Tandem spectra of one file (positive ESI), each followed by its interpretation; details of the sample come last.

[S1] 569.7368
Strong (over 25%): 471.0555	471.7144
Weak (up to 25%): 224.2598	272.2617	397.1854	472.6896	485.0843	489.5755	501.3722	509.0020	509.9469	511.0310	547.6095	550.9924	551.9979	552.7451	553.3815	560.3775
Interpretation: Reads as inorganic or metal-containing ion. This scan alone may not settle the call. (p = 0.77). Retention time: 2.0 min.

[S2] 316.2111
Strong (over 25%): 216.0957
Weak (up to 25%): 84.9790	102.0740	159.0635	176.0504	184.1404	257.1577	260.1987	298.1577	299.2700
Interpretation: Ion formula C16H30NO5+; adduct and structure open. This scan alone may not settle the call. Some main peaks are unassigned, so the spectrum may be mixed. Retention time: 3.2 min.

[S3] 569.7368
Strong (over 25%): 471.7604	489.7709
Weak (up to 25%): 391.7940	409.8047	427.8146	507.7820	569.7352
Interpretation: Reads as inorganic or metal-containing ion. (p = 0.80). Retention time: 1.0 min.

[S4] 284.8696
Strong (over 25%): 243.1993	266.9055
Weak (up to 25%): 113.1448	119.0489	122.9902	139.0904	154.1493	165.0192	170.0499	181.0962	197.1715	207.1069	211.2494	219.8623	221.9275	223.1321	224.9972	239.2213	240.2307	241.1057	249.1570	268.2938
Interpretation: Reads as inorganic or metal-containing ion. This scan alone may not settle the call. (p = 0.78). Retention time: 0.8 min.

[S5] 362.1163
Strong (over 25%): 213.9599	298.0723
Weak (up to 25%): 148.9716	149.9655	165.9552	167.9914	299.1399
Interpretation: Ion formula C17H20N3O4S+; adduct and structure open. This scan alone may not settle the call. Some main peaks are unassigned, so the spectrum may be mixed. Retention time: 2.9 min.

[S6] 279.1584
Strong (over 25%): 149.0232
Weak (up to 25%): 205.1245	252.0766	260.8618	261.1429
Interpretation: Likely formula C16H22O4 ([M+H]+, ion C16H23O4+). (p = 0.82). Retention time: 3.2 min.
Possible structures for C16H22O4 [M+H]+ (probability): Dibutyl phthalate, CCCCOC(=O)c1ccccc1C(=O)OCCCC 0.10; Diisobutyl phthalate, CC(C)COC(=O)c1ccccc1C(=O)OCC(C)C 0.09; Octyl hydrogen phthalate, CCCCCCCCOC(=O)c1ccccc1C(=O)O 0.08; something else 0.73
Assigned peaks: 149.0232 C8H5O3+

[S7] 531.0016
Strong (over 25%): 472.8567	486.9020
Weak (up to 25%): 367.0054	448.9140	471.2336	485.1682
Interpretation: Reads as inorganic or metal-containing ion. This scan alone may not settle the call. (p = 0.78). Retention time: 2.8 min.

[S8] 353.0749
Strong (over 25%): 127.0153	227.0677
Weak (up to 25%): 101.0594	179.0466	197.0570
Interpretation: Likely formula C9H22O10P2 ([M+H]+, ion C9H23O10P2+). (p = 0.83). Retention time: 2.4 min.
Possible structures for C9H22O10P2 [M+H]+ (probability): COP(=O)(OC)OCC(CO)(CO)COP(=O)(OC)OC (in silico) 0.18; something else 0.82
Assigned peaks: 227.0677 C7H16O6P+; 197.0570 C6H14O5P+; 179.0466 C6H12O4P+; 127.0153 C2H8O4P+

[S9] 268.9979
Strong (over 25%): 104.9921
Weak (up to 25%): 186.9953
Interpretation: Reads as salt cluster ion (C6H9O6Na4+). This scan alone may not settle the call. (p = 0.93). Retention time: 2.6 min.

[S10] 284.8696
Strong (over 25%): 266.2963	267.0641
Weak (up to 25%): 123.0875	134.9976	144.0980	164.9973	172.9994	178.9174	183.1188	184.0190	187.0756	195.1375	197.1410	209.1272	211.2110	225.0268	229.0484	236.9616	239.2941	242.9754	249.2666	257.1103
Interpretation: Reads as inorganic or metal-containing ion. This scan alone may not settle the call. (p = 0.78). Retention time: 1.8 min.

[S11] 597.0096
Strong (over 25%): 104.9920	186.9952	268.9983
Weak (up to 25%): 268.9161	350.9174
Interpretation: Reads as salt cluster ion (C14H21O14Na8+). (p = 0.94). Retention time: 2.8 min.

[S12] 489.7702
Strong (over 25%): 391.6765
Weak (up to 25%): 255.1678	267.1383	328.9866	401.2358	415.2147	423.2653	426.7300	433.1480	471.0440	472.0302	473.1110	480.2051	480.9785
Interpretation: Reads as inorganic or metal-containing ion. This scan alone may not settle the call. (p = 0.78). Retention time: 1.7 min.

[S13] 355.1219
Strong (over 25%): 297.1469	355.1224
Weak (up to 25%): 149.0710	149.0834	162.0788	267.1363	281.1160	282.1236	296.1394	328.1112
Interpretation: Best ion formula, uncertain: C18H19N4O2S+. (p = 0.54). Retention time: 2.9 min.
Assigned peaks: 355.1224 C18H19N4O2S+ precursor; 328.1112 C17H18N3O2S+ (loss of HCN); 297.1469 C17H19N3O2+•; 296.1394 C17H18N3O2+ (loss of CHNS); 282.1236 C16H16N3O2+ (loss of C2H3NS); 149.0710 C8H9N2O+

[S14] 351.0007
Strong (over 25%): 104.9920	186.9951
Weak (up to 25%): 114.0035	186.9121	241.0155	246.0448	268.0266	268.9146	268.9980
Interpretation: Reads as salt cluster ion (C8H12O8Na5+). (p = 0.97). Retention time: 2.7 min.

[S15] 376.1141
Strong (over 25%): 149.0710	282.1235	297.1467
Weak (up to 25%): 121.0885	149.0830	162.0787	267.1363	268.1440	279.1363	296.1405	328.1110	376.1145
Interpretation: Ranked ion formulas (unconfirmed): C18H22N3O2S2+ 0.29. Retention time: 3.0 min.

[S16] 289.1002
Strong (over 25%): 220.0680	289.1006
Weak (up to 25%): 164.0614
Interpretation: Likely formula C13H10F2N6 ([M+H]+, ion C13H11F2N6+). (p = 0.76). Retention time: 2.8 min.
Assigned peaks: 289.1006 C13H11F2N6+ precursor; 220.0680 C11H8F2N3+ (loss of C2H3N3)

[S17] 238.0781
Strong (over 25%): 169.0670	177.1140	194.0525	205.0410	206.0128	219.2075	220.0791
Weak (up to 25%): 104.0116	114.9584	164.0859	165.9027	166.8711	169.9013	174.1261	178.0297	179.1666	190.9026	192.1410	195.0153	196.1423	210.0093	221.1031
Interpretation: Ion formula C11H10F2N3O+; adduct and structure open. This scan alone may not settle the call. Some main peaks are unassigned, so the spectrum may be mixed. Retention time: 2.3 min.

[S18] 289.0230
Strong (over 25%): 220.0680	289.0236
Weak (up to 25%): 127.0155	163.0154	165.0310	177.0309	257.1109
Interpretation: Ion formula C7H15O8P2+; adduct and structure open. This scan alone may not settle the call. Retention time: 2.6 min.

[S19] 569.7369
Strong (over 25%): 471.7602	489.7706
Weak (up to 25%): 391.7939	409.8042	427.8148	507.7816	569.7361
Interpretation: Reads as inorganic or metal-containing ion. (p = 0.80). Retention time: 0.4 min.

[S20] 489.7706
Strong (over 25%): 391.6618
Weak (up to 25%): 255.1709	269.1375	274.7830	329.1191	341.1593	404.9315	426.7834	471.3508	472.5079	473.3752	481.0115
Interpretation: Reads as inorganic or metal-containing ion. This scan alone may not settle the call. (p = 0.78). Retention time: 0.3 min.

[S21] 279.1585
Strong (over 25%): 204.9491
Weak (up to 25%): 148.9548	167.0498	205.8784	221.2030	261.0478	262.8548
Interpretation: Ion formula C16H23O4+; adduct and structure open. This scan alone may not settle the call. Some main peaks are unassigned, so the spectrum may be mixed. Retention time: 0.3 min.

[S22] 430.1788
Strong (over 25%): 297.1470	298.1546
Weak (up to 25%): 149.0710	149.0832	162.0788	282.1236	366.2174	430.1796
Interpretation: Ranked ion formulas (unconfirmed): C22H28N3O4S+ 0.25. Retention time: 3.0 min.

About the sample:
Organism: Homo sapiens
MS platform: LTQ Velos ETD
This injection: clinical group: undiagnosed disease patient or family member; material: cerebrospinal fluid; method: lipidomics LC-MS/MS positive mode
Dataset: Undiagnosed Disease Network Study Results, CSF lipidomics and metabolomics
